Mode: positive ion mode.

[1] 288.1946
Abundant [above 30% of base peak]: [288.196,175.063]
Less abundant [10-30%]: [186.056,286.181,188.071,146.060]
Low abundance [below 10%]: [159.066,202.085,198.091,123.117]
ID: Best ion formula, uncertain: C18H26NO2+. This scan alone may not settle the call. Estimated probability 0.89. tR 699 s.
Peaks:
- 146.060 = C9H8NO+ loss of C9H18O
- 175.063 = C10H9NO2+•
- 202.085 = C12H12NO2+ loss of C6H14
- 288.196 = precursor

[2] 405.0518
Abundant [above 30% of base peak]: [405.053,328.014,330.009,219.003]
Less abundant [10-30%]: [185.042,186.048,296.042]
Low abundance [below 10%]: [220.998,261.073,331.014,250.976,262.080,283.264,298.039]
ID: Ion C24H18ClS2+, likely [M]+ of C24H18ClS2; structure open. Estimated probability 0.87. tR 711 s.
Peaks:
- 185.042 = C12H9S+
- 219.003 = C12H8ClS+ loss of C12H10S
- 261.073 = C18H13S+ loss of C6H5ClS
- 296.042 = C18H13ClS+•
- 328.014 = C18H13ClS2+•
- 405.053 = precursor
Candidates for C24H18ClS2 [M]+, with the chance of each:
- Clc1ccc(Sc2ccc([S+](c3ccccc3)c3ccccc3)cc2)cc1 (in silico) 0.18
- (4-chlorophenyl)-phenyl-(4-phenylsulfanylphenyl)sulfanium, Clc1ccc([S+](c2ccccc2)c2ccc(Sc3ccccc3)cc2)cc1 0.08
- other 0.74

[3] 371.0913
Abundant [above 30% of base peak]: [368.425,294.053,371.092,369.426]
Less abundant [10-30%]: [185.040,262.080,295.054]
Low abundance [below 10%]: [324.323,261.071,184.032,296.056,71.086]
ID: Best ion formula, uncertain: C24H19S2+. tR 718 s.

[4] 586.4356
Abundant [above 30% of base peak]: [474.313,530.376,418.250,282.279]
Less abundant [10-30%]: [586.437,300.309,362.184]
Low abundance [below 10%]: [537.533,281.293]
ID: Ion C36H61NO3P+, likely [M+H]+ of C36H60NO3P; structure open. Likely class: Benzene and substituted derivatives. This scan alone may not settle the call. Estimated probability 0.76. tR 727 s.
Peaks:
- 418.250 = C24H37NO3P+ loss of C12H24
- 474.313 = C28H45NO3P+ loss of C8H16
- 530.376 = C32H53NO3P+ loss of C4H8
- 586.437 = precursor
Candidates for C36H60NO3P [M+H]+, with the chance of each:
- CCCCN(CCCC)P(=O)(Oc1ccc(C(C)(C)C)cc1C(C)(C)C)Oc1ccc(C(C)(C)C)cc1C(C)(C)C (in silico) 0.09
- CC(C)(C)c1cc(C(C)(C)C)c(OP(N)(=O)Oc2c(C(C)(C)C)cc(C(C)(C)C)cc2C(C)(C)C)c(C(C)(C)C)c1 (in silico) 0.03
- other 0.88

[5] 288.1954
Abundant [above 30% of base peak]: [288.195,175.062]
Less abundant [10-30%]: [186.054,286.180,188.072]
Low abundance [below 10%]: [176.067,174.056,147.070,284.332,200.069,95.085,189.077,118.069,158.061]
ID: Best ion formula, uncertain: C18H26NO2+. Likely class: Quinolines and derivatives. This scan alone may not settle the call. Estimated probability 0.89. tR 716 s.
Peaks:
- 175.062 = C10H9NO2+•
- 288.195 = precursor

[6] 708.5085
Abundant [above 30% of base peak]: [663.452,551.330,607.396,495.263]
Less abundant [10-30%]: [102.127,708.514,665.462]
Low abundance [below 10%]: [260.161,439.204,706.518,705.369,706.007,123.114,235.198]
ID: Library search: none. No formula scored well. Mass differences fit C2H7N to 663.452. Low-mass fragments fit 102.127 C6H16N+. tR 706 s.

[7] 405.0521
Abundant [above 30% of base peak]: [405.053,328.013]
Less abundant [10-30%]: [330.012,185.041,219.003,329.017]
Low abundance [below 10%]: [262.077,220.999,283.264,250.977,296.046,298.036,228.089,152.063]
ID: Ion C24H18ClS2+, likely [M]+ of C24H18ClS2; structure open. Estimated probability 0.87. tR 728 s.
Peaks:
- 185.041 = C12H9S+
- 219.003 = C12H8ClS+ loss of C12H10S
- 328.013 = C18H13ClS2+•
- 405.053 = precursor
Candidates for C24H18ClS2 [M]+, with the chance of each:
- Clc1ccc(Sc2ccc([S+](c3ccccc3)c3ccccc3)cc2)cc1 (in silico) 0.18
- (4-chlorophenyl)-phenyl-(4-phenylsulfanylphenyl)sulfanium, Clc1ccc([S+](c2ccccc2)c2ccc(Sc3ccccc3)cc2)cc1 0.08
- other 0.74

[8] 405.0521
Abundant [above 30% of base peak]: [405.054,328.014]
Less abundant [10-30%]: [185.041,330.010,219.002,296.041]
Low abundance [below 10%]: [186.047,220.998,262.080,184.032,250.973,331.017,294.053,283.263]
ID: Ion C24H18ClS2+, likely [M]+ of C24H18ClS2; structure open. Estimated probability 0.87. tR 709 s.
Peaks:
- 185.041 = C12H9S+
- 219.002 = C12H8ClS+ loss of C12H10S
- 250.973 = C12H8ClS2+ loss of C12H10
- 296.041 = C18H13ClS+•
- 328.014 = C18H13ClS2+•
- 405.054 = precursor
Candidates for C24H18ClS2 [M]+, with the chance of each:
- Clc1ccc(Sc2ccc([S+](c3ccccc3)c3ccccc3)cc2)cc1 (in silico) 0.18
- (4-chlorophenyl)-phenyl-(4-phenylsulfanylphenyl)sulfanium, Clc1ccc([S+](c2ccccc2)c2ccc(Sc3ccccc3)cc2)cc1 0.08
- other 0.74

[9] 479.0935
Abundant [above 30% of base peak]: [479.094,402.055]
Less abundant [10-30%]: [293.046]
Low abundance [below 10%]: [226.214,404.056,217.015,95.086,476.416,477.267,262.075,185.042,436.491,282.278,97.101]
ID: Composition C30H23S3+; not identified further. This scan alone may not settle the call. tR 710 s.

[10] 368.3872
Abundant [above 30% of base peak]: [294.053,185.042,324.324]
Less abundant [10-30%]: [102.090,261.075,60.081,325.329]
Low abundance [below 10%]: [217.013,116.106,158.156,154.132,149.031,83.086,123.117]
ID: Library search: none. No formula scored well. Low-mass fragments fit 123.117 C9H15+, 83.086 C6H11+, 60.081 C3H10N+. tR 732 s.

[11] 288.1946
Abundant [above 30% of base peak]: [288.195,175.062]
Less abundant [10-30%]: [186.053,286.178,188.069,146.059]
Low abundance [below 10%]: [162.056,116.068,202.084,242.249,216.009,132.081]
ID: Best ion formula, uncertain: C18H26NO2+. This scan alone may not settle the call. Estimated probability 0.89. tR 718 s.
Peaks:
- 146.059 = C9H8NO+ loss of C9H18O
- 175.062 = C10H9NO2+•
- 288.195 = precursor

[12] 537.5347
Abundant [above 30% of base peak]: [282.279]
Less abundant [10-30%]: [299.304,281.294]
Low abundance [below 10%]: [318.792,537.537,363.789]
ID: [M+H]+ of C34H68N2O2; probably N-[2-(hexadecanoylamino)ethyl]hexadecanamide, CCCCCCCCCCCCCCCC(=O)NCCNC(=O)CCCCCCCCCCCCCCC or a near isomer. Estimated probability 0.72. tR 718 s.
Peaks:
- 281.294 = C18H37N2+
- 282.279 = C18H36NO+
- 299.304 = C18H39N2O+
- 537.537 = precursor
Candidates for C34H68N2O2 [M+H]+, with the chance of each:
- N-[2-(hexadecanoylamino)ethyl]hexadecanamide, CCCCCCCCCCCCCCCC(=O)NCCNC(=O)CCCCCCCCCCCCCCC 0.72
- 2-hexyl-N-[2-(2-hexyldecanoylamino)ethyl]decanamide, CCCCCCCCC(CCCCCC)C(=O)NCCNC(=O)C(CCCCCC)CCCCCCCC 0.04
- other 0.24

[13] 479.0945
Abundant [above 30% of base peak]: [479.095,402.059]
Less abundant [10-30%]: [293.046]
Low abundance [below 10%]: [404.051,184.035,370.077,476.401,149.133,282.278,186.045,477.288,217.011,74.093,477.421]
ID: Composition C30H23S3+; not identified further. This scan alone may not settle the call. tR 711 s.

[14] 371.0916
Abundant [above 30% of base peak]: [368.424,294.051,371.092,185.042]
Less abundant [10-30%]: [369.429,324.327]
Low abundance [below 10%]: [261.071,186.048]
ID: Best ion formula, uncertain: C24H19S2+. tR 727 s.

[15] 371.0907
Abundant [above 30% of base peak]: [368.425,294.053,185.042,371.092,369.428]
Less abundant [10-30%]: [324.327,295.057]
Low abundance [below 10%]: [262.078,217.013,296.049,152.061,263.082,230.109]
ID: Best ion formula, uncertain: C24H19S2+. tR 725 s.

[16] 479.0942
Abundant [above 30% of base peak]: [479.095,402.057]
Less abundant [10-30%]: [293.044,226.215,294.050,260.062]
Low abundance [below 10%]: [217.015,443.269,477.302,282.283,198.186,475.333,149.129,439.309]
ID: Best ion formula, uncertain: C30H23S3+. Estimated probability 0.65. tR 700 s.
Peaks:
- 293.044 = C18H13S2+ loss of C12H10S
- 402.057 = C24H18S3+•
- 479.095 = precursor
Candidates, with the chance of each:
- phenyl-bis(4-phenylsulfanylphenyl)sulfanium, c1ccc(Sc2ccc([S+](c3ccccc3)c3ccc(Sc4ccccc4)cc3)cc2)cc1 as [M]+ 0.38
- c1ccc(Sc2ccc(Sc3ccc([S+](c4ccccc4)c4ccccc4)cc3)cc2)cc1 as [M]+ 0.10
- Sc1ccc(-c2ccc(-c3ccc(Sc4ccc(Sc5ccccc5)cc4)cc3)cc2)cc1 as [M+H]+ 0.04
- c1ccc(Sc2ccc(Sc3ccccc3-c3ccc(Sc4ccccc4)cc3)cc2)cc1 as [M+H]+ 0.04
- other 0.44

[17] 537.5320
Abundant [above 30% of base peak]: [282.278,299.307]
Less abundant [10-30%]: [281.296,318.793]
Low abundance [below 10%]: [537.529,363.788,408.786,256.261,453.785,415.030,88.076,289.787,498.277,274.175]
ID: Best ion formula, uncertain: C34H69N2O2+. This scan alone may not settle the call. Estimated probability 0.81. tR 711 s.
Peaks:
- 88.076 = C4H10NO+
- 282.278 = C18H36NO+
- 537.529 = precursor
Candidates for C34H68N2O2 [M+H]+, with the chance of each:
- N-[2-(hexadecanoylamino)ethyl]hexadecanamide, CCCCCCCCCCCCCCCC(=O)NCCNC(=O)CCCCCCCCCCCCCCC 0.28
- 2-hexyl-N-[2-(2-hexyldecanoylamino)ethyl]decanamide, CCCCCCCCC(CCCCCC)C(=O)NCCNC(=O)C(CCCCCC)CCCCCCCC 0.03
- other 0.69

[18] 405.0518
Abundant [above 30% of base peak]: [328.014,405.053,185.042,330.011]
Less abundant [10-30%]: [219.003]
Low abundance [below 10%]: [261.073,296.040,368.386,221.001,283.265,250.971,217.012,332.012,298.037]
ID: Ion C24H18ClS2+, likely [M]+ of C24H18ClS2; structure open. Estimated probability 0.88. tR 731 s.
Peaks:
- 185.042 = C12H9S+
- 261.073 = C18H13S+ loss of C6H5ClS
- 328.014 = C18H13ClS2+•
- 405.053 = precursor
Candidates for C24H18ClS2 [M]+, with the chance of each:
- Clc1ccc(Sc2ccc([S+](c3ccccc3)c3ccccc3)cc2)cc1 (in silico) 0.18
- (4-chlorophenyl)-phenyl-(4-phenylsulfanylphenyl)sulfanium, Clc1ccc([S+](c2ccccc2)c2ccc(Sc3ccccc3)cc2)cc1 0.08
- other 0.74

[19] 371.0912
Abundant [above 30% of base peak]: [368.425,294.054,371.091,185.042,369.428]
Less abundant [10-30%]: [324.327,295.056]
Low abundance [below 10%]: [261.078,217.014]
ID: Best ion formula, uncertain: C24H19S2+. tR 703 s.

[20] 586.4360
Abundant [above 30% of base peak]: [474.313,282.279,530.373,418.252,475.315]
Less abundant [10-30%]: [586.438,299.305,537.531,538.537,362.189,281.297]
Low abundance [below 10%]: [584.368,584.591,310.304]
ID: Best ion formula, uncertain: C36H61NO3P+. This scan alone may not settle the call. tR 728 s.

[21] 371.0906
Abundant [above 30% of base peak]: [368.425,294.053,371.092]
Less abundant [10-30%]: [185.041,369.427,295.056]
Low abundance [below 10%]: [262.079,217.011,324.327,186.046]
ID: Best ion formula, uncertain: C24H19S2+. tR 699 s.

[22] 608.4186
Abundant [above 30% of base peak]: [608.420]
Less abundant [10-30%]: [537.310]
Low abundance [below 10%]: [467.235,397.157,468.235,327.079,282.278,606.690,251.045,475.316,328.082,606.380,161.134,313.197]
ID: Best ion formula, uncertain: C36H60NNaO3P+. This ion alone may not settle the call. tR 726 s.

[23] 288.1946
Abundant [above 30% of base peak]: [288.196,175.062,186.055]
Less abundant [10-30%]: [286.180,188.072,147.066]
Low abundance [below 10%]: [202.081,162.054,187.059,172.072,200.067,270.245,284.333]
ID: Best ion formula, uncertain: C18H26NO2+. This scan alone may not settle the call. Estimated probability 0.89. tR 701 s.
Peaks:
- 147.066 = C9H9NO+•
- 162.054 = C9H8NO2+ loss of C9H18
- 175.062 = C10H9NO2+•
- 288.196 = precursor

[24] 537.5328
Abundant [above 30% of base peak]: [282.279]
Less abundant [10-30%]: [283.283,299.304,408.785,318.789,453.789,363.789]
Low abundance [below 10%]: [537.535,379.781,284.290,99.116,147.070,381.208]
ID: Best ion formula, uncertain: C34H69N2O2+. This scan alone may not settle the call. Estimated probability 0.81. tR 713 s.
Peaks:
- 282.279 = C18H36NO+
- 299.304 = C18H39N2O+
- 537.535 = precursor
Candidates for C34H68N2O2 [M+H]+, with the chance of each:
- N-[2-(hexadecanoylamino)ethyl]hexadecanamide, CCCCCCCCCCCCCCCC(=O)NCCNC(=O)CCCCCCCCCCCCCCC 0.28
- 2-hexyl-N-[2-(2-hexyldecanoylamino)ethyl]decanamide, CCCCCCCCC(CCCCCC)C(=O)NCCNC(=O)C(CCCCCC)CCCCCCCC 0.03
- other 0.69

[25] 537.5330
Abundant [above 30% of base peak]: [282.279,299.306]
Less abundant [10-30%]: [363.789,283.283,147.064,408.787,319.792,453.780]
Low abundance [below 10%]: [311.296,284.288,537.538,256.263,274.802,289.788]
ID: Ion C34H69N2O2+, likely [M+H]+ of C34H68N2O2; structure open. Estimated probability 0.73. tR 710 s.
Peaks:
- 256.263 = C16H34NO+
- 282.279 = C18H36NO+
- 299.306 = C18H39N2O+
- 537.538 = precursor
Candidates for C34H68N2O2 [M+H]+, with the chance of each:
- N-[2-(hexadecanoylamino)ethyl]hexadecanamide, CCCCCCCCCCCCCCCC(=O)NCCNC(=O)CCCCCCCCCCCCCCC 0.38
- 2-hexyl-N-[2-(2-hexyldecanoylamino)ethyl]decanamide, CCCCCCCCC(CCCCCC)C(=O)NCCNC(=O)C(CCCCCC)CCCCCCCC 0.04
- other 0.58

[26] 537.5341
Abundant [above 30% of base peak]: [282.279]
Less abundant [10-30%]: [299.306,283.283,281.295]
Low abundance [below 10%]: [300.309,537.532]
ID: Tentatively N-[2-(hexadecanoylamino)ethyl]hexadecanamide, CCCCCCCCCCCCCCCC(=O)NCCNC(=O)CCCCCCCCCCCCCCC or a related isomer (C34H68N2O2, [M+H]+). Estimated probability 0.68. tR 721 s.
Peaks:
- 281.295 = C18H37N2+
- 282.279 = C18H36NO+
- 299.306 = C18H39N2O+
- 537.532 = precursor
Candidates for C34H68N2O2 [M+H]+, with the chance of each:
- N-[2-(hexadecanoylamino)ethyl]hexadecanamide, CCCCCCCCCCCCCCCC(=O)NCCNC(=O)CCCCCCCCCCCCCCC 0.68
- other 0.32

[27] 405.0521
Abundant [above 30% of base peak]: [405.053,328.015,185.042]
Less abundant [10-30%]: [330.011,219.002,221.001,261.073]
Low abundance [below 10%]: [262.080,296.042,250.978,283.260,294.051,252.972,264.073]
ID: Ion C24H18ClS2+, likely [M]+ of C24H18ClS2; structure open. Estimated probability 0.88. tR 712 s.
Peaks:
- 185.042 = C12H9S+
- 219.002 = C12H8ClS+ loss of C12H10S
- 261.073 = C18H13S+ loss of C6H5ClS
- 262.080 = C18H14S+•
- 328.015 = C18H13ClS2+•
- 405.053 = precursor
Candidates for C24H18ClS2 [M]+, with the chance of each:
- Clc1ccc(Sc2ccc([S+](c3ccccc3)c3ccccc3)cc2)cc1 (in silico) 0.18
- (4-chlorophenyl)-phenyl-(4-phenylsulfanylphenyl)sulfanium, Clc1ccc([S+](c2ccccc2)c2ccc(Sc3ccccc3)cc2)cc1 0.08
- other 0.74

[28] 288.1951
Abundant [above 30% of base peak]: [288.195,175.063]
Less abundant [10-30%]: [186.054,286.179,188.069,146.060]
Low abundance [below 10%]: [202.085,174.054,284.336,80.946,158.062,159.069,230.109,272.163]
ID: Composition C18H26NO2+; not identified further. tR 720 s.

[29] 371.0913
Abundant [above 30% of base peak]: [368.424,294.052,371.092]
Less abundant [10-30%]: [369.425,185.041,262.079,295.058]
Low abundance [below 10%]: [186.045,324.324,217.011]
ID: Best ion formula, uncertain: C24H19S2+. tR 723 s.

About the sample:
Source: Pseudomonas aeruginosa
Mass spectrometer: impact
Medium: SCFM1
Strain: PAO1
Time: 72 h
Project: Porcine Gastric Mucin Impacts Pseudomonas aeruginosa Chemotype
Tags: mucin, porcine gastric mucin, artificial sputum medium, ASM
